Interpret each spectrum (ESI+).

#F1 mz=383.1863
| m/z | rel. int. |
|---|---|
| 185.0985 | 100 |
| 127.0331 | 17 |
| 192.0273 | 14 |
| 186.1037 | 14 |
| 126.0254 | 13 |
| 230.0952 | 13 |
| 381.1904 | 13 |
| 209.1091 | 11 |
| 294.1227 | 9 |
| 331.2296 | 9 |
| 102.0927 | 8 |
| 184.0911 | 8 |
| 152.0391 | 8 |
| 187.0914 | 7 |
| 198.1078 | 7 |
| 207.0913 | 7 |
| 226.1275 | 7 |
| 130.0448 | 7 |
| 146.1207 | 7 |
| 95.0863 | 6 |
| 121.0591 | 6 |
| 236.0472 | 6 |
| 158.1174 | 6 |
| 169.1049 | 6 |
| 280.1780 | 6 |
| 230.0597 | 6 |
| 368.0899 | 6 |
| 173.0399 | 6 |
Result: Small ions: 102.0927 C5H12NO+, 95.0863 C7H11+. tR 3.5 min.

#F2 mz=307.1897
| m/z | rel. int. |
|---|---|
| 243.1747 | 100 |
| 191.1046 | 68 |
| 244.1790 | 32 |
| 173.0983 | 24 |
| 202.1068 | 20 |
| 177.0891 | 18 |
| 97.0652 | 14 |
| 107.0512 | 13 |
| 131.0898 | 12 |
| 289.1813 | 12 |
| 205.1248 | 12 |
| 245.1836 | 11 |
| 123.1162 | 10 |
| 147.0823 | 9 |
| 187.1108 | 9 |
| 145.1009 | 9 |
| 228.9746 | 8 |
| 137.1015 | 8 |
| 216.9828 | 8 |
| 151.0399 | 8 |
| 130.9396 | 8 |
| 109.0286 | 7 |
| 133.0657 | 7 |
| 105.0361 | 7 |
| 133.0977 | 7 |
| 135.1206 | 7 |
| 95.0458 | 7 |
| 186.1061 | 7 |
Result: Composition C18H27O4+; not identified further. Much of the strong signal is not assigned to this ion. tR 6.0 min.

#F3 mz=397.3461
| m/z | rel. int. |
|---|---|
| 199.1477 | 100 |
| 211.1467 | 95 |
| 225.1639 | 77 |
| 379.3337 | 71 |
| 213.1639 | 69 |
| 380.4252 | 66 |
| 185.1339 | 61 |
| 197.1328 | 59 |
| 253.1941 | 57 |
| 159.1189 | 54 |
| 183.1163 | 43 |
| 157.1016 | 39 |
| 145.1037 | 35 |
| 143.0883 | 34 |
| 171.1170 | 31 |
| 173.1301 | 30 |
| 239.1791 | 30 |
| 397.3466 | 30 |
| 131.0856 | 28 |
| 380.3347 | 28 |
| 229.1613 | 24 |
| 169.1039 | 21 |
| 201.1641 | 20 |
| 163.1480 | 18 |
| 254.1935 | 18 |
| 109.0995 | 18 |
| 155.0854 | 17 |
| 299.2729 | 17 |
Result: Composition C28H45O+; not identified further. tR 8.2 min.

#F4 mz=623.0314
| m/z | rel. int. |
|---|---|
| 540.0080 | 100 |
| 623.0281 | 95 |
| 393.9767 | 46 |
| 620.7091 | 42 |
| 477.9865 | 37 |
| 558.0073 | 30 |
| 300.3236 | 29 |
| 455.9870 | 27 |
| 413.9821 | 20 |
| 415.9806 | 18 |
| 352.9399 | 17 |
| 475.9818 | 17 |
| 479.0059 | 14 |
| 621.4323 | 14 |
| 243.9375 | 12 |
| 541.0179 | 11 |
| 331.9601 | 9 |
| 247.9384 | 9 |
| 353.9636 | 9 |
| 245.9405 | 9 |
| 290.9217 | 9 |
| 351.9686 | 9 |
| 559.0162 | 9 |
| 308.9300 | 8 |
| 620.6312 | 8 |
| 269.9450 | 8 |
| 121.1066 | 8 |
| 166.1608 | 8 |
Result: Small ions: 166.1608 C11H20N+. tR 11.2 min.

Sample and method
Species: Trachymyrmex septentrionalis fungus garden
MS platform: maXis
Study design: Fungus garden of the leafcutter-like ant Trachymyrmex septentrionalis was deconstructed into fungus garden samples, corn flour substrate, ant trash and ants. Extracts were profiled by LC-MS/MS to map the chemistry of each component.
Run details: material: fungus garden; extract: dichloromethane:methanol 2:1; method: C18 reversed phase, ESI positive, maXis Q-TOF
Data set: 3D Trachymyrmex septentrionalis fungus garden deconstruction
